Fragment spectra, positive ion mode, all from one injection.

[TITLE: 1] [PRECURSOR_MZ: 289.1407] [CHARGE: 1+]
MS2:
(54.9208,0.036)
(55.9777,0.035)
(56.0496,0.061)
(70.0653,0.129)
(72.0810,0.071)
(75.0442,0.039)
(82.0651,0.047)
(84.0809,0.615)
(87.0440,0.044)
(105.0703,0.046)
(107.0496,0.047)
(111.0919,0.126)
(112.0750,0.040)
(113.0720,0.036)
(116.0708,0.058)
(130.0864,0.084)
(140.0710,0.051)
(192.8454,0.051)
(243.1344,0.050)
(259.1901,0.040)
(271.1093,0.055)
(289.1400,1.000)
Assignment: Ion formula C12H21N2O6+; adduct and structure open. A better scan would help confirm this. (p = 0.93). It comes off at 135 s.
Annotated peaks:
  56.0496 C3H6N+
  70.0653 C4H8N+
  72.0810 C4H10N+
  75.0442 C3H7O2+
  82.0651 C5H8N+
  84.0809 C5H10N+
  87.0440 C4H7O2+
  105.0703 C8H9+
  107.0496 C7H7O+
  111.0919 C6H11N2+
  112.0750 C6H10NO+
  113.0720 C5H9N2O+
  116.0708 C5H10NO2+
  130.0864 C6H12NO2+
  140.0710 C7H10NO2+
  243.1344 C11H19N2O4+ (loss of CH2O2)
  289.1400 C12H21N2O6+ (precursor)

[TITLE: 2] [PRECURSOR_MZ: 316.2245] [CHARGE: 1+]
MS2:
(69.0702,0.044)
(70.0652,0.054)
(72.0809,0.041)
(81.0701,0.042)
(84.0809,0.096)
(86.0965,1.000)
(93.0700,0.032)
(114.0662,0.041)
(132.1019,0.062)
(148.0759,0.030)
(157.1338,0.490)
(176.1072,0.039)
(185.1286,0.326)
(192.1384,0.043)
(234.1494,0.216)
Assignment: Likely formula C15H29N3O4 ([M+H]+, ion C15H30N3O4+). (p = 0.78). It comes off at 242 s.
Annotated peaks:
  69.0702 C5H9+
  70.0652 C4H8N+
  72.0809 C4H10N+
  81.0701 C6H9+
  84.0809 C5H10N+
  86.0965 C5H12N+
  114.0662 C4H8N3O+
  132.1019 C6H14NO2+
  157.1338 C8H17N2O+
  185.1286 C9H17N2O2+
  192.1384 C12H18NO+
  234.1494 C14H20NO2+ (loss of CH10N2O2)

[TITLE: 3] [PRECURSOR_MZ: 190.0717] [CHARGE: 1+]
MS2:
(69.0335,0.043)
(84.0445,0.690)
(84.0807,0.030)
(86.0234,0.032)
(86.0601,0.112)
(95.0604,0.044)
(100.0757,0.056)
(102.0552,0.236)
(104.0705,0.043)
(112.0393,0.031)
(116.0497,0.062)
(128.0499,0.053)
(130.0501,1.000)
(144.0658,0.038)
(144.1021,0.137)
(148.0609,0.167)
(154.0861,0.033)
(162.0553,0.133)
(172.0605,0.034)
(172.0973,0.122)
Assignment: Tentatively N-acetyl-dl-glutamic acid, CC(=O)NC(CCC(=O)O)C(=O)O (C7H11NO5, [M+H]+). (p = 0.55). It comes off at 95 s.
Ranked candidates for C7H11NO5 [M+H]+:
  0.55 N-acetyl-dl-glutamic acid, CC(=O)NC(CCC(=O)O)C(=O)O
  0.45 none of these
Annotated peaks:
  69.0335 C4H5O+
  84.0445 C4H6NO+
  86.0601 C4H8NO+
  100.0757 C5H10NO+ (loss of C2H2O4)
  102.0552 C4H8NO2+ (loss of C3H4O3)
  104.0705 C4H10NO2+ (loss of C3H2O3)
  130.0501 C5H8NO3+ (loss of C2H4O2)
  148.0609 C5H10NO4+ (loss of C2H2O)

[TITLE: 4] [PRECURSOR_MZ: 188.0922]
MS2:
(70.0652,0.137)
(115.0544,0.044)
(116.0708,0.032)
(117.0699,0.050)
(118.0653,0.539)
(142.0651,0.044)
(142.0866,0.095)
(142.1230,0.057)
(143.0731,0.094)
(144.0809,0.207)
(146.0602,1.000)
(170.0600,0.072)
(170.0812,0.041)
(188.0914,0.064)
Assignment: Tentative composition C8H14NO4+. Some main peaks are unassigned, so the spectrum may be mixed. It comes off at 131 s.

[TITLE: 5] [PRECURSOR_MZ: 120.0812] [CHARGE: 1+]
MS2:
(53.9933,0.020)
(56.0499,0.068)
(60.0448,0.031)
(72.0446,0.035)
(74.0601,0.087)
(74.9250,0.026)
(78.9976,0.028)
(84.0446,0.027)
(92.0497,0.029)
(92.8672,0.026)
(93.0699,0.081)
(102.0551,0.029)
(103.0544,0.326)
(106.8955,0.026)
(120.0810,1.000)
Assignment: Ion formula C8H10N+; adduct and structure open. A better scan would help confirm this. (p = 0.98). It comes off at 160 s.
Annotated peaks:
  56.0499 C3H6N+ (loss of C5H4)
  92.0497 C6H6N+ (loss of C2H4)
  93.0699 C7H9+ (loss of HCN)
  103.0544 C8H7+ (loss of NH3)
  120.0810 C8H10N+ (precursor)

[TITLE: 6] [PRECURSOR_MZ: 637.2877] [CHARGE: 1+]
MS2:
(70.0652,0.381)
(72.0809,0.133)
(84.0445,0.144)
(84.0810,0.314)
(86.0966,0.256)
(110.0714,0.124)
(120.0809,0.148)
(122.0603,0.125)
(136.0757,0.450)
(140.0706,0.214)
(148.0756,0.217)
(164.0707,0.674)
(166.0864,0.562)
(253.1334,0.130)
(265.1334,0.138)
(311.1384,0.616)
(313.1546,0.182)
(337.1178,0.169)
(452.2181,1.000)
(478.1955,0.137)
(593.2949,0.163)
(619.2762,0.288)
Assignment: Likely formula C33H40N4O9 ([M+H]+, ion C33H41N4O9+). Class: Tetrapyrroles and derivatives. (p = 0.89). It comes off at 250 s.
Ranked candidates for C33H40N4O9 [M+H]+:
  0.06 CC1=C(CCC(=O)O)C(=Cc2[nH]c(CC3NC(=O)C(C(O)CO)=C3C)c(C)c2CCC(=O)O)N=C1C=C1NC(=O)C(C)=C1CCO (in silico)
  0.05 Cc1c(C=O)[nH]c(Cc2[nH]c3c(c2C)C(=O)C(C(=O)O)C3c2[nH]c(CC3NC(=O)C(CO)C3C)c(C)c2CCC(=O)O)c1CCO (in silico)
  0.89 none of these
Annotated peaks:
  70.0652 C4H8N+
  72.0809 C4H10N+
  84.0445 C4H6NO+
  84.0810 C5H10N+
  86.0966 C5H12N+
  110.0714 C5H8N3+
  120.0809 C8H10N+
  122.0603 C7H8NO+
  136.0757 C8H10NO+
  140.0706 C7H10NO2+
  148.0756 C9H10NO+
  164.0707 C9H10NO2+
  166.0864 C9H12NO2+
  253.1334 C16H17N2O+
  265.1334 C17H17N2O+
  311.1384 C18H19N2O3+
  313.1546 C18H21N2O3+
  337.1178 C19H17N2O4+
  452.2181 C25H30N3O5+
  478.1955 C23H30N2O9+•
  619.2762 C33H39N4O8+ (loss of H2O)

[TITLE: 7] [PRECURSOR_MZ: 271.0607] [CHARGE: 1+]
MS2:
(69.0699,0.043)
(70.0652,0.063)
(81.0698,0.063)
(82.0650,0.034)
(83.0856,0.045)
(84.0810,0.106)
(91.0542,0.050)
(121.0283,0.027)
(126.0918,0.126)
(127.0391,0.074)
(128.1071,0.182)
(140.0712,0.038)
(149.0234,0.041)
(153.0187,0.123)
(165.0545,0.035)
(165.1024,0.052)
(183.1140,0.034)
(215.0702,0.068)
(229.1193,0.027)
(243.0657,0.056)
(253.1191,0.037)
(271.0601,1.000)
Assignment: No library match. Formula: undetermined. Precursor loses CO to 243.0657. Fragments with one fitting formula: 140.0712 C7H10NO2+, 126.0918 C7H12NO+, 91.0542 C7H7+, 84.0810 C5H10N+, 82.0650 C5H8N+, 70.0652 C4H8N+, 69.0699 C5H9+. It comes off at 152 s.

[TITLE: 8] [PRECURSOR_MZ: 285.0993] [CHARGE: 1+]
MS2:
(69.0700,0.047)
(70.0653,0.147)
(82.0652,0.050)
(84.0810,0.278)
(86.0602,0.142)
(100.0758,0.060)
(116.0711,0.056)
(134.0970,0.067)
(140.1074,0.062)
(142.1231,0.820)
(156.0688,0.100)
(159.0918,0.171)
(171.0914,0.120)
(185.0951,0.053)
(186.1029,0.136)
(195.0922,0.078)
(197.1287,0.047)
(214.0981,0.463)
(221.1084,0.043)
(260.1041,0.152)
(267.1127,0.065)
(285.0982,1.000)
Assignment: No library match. Formula: undetermined. Fragments with one fitting formula: 171.0914 C11H11N2+, 159.0918 C10H11N2+, 142.1231 C8H16NO+, 140.1074 C8H14NO+, 134.0970 C9H12N+, 116.0711 C5H10NO2+, 100.0758 C5H10NO+, 86.0602 C4H8NO+, 84.0810 C5H10N+, 82.0652 C5H8N+, 70.0653 C4H8N+, 69.0700 C5H9+. It comes off at 205 s.

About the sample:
Organism or sample type: Mus musculus
Mass spectrometer: Q Exactive
Material: feces
Method: Q Exactive
Strain: C57BL/6J
Study: Hyperglycemic Gut Antibiotic Resilience
Keywords: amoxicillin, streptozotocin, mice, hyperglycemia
